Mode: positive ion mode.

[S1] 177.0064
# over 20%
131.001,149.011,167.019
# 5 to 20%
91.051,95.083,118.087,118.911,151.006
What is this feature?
Reads as metal adduct ion. (p = 0.97). Elutes at 1.3 min.

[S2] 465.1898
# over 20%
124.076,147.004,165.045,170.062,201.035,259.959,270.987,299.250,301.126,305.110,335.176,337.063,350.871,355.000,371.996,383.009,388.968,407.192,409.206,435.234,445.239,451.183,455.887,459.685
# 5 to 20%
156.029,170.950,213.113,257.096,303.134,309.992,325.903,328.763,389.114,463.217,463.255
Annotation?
Best ion formula, uncertain: C25H30NaO7+. This scan alone may not settle the call. Elutes at 2.7 min.

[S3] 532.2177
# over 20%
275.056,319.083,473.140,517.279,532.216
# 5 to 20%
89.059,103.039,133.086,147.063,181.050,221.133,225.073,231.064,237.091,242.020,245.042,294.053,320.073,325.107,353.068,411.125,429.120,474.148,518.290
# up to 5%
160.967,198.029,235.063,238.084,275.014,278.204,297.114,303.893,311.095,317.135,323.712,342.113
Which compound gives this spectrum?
By mass alone: 103.039 C4H7O3+, 89.059 C4H9O2+. No confident formula. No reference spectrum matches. Elutes at 2.9 min.

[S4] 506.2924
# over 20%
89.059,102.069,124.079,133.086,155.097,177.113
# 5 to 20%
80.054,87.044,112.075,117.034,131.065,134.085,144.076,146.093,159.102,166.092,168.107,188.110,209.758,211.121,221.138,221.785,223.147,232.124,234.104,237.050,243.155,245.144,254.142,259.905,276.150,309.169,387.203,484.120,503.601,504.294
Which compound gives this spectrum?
By mass alone: 159.102 C8H15O3+, 144.076 C5H10N3O2+, 133.086 C6H13O3+, 89.059 C4H9O2+, 87.044 C4H7O2+. No confident formula. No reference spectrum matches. Elutes at 3.8 min.

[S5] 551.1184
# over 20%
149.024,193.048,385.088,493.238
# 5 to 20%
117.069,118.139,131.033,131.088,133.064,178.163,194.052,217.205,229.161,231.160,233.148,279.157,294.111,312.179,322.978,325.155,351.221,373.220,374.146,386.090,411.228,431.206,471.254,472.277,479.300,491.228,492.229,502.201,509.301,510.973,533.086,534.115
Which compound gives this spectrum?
Best ion formula, uncertain: C28H23O12+. This scan alone may not settle the call. Elutes at 5.0 min.

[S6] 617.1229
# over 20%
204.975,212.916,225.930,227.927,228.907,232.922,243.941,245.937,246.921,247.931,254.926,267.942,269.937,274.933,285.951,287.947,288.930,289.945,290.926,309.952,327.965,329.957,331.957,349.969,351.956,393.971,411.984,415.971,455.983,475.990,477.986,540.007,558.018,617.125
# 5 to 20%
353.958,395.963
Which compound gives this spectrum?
Composition C30H26NaO13+; not identified further. This ion alone may not settle the call. Much of the strong signal is not assigned to this ion. Elutes at 5.1 min.

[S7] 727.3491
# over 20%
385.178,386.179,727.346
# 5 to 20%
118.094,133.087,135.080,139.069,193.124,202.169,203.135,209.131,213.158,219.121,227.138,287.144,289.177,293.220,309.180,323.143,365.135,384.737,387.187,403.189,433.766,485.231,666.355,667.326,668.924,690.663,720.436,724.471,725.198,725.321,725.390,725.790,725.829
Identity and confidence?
By mass alone: 135.080 C9H11O+, 133.087 C6H13O3+. No confident formula. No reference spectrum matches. Elutes at 6.0 min.

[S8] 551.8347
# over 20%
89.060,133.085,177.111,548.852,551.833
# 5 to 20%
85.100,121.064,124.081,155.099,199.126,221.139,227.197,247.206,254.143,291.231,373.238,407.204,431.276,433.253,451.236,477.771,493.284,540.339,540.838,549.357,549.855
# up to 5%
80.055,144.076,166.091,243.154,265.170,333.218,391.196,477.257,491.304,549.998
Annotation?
By mass alone: 144.076 C5H10N3O2+, 89.060 C4H9O2+, 85.100 C6H13+. No confident formula. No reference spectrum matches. Elutes at 6.3 min.

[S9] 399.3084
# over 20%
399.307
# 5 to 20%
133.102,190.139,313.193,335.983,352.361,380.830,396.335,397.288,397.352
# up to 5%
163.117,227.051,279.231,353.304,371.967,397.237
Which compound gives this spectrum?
Best ion formula, uncertain: C21H44NaO5+. This ion alone may not settle the call. Elutes at 7.0 min.

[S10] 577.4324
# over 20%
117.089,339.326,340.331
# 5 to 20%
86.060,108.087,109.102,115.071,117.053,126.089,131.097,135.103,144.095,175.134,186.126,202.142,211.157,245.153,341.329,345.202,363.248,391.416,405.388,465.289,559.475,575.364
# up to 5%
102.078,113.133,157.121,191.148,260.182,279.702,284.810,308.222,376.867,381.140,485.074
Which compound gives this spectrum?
By mass alone: 109.102 C8H13+, 86.060 C4H8NO+. No confident formula. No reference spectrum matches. Elutes at 8.6 min.

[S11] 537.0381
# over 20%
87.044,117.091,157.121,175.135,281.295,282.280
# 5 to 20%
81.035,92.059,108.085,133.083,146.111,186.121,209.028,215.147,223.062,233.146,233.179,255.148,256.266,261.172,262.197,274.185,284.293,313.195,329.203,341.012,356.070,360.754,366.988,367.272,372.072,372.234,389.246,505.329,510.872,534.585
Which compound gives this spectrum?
By mass alone: 117.091 C6H13O2+, 87.044 C4H7O2+. No confident formula. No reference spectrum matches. Elutes at 8.7 min.

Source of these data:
Species: Homo sapiens
MS platform: maXis impact HD
Sample: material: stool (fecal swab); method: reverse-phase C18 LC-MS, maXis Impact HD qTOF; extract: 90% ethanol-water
Title: American Gut Phase 1 - Metabolomics
